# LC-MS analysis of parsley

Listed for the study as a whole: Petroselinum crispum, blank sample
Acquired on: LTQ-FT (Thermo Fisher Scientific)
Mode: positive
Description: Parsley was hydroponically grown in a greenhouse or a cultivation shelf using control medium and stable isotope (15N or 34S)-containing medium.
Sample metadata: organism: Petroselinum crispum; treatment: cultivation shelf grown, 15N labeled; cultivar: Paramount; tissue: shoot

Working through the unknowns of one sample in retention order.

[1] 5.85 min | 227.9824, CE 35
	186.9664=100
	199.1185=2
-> Likely inorganic or metal-containing ion. A better scan would help confirm this.

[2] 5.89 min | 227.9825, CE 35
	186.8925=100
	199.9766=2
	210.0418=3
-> Likely inorganic or metal-containing ion. A better scan would help confirm this.

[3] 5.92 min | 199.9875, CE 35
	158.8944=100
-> Likely inorganic or metal-containing ion. A better scan would help confirm this.

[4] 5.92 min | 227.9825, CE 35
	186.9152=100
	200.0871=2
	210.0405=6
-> Likely inorganic or metal-containing ion. A better scan would help confirm this.

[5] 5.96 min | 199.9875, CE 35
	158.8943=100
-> Likely inorganic or metal-containing ion. A better scan would help confirm this.

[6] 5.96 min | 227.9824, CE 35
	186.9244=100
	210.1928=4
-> Likely inorganic or metal-containing ion. A better scan would help confirm this.

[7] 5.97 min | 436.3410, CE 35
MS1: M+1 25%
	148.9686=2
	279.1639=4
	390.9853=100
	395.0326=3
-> Ion formula probably C26H46NO4+. Much of the strong signal is not assigned to this ion.

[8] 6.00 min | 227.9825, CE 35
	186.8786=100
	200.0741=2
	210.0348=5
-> Likely inorganic or metal-containing ion.

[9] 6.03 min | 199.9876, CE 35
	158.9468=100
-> Likely inorganic or metal-containing ion. A better scan would help confirm this. The spectrum may be mixed.

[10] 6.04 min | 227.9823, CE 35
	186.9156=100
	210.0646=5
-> Likely inorganic or metal-containing ion. A better scan would help confirm this.

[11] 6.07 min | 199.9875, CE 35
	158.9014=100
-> Likely inorganic or metal-containing ion. A better scan would help confirm this.

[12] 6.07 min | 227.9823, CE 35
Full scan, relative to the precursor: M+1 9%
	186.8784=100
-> Likely inorganic or metal-containing ion. A better scan would help confirm this.

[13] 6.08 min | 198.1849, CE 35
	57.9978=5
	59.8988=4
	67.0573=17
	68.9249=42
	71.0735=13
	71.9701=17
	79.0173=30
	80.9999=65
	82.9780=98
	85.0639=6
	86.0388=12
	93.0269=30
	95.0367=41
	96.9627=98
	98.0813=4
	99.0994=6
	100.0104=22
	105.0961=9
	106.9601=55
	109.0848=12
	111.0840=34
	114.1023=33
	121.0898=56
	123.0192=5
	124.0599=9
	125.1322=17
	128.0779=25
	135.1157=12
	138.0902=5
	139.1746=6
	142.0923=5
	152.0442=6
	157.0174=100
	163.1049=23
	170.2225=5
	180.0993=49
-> Ion formula probably C12H24NO+. Much of the strong signal is not assigned to this ion. The spectrum may be mixed.

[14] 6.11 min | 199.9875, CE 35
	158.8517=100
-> Likely inorganic or metal-containing ion. The spectrum may be mixed.

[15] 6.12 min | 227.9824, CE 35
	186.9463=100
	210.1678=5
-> Likely inorganic or metal-containing ion. A better scan would help confirm this.

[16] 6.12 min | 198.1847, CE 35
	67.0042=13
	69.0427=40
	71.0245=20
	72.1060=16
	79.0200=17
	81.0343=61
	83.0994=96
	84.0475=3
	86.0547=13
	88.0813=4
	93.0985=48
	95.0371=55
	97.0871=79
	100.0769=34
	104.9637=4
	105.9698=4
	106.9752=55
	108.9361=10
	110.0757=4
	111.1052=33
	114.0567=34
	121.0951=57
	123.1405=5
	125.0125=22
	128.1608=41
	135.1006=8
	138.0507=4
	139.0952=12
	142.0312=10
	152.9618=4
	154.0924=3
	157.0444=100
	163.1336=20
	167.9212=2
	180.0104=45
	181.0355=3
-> No formula scored well. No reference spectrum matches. The spectrum may be mixed.
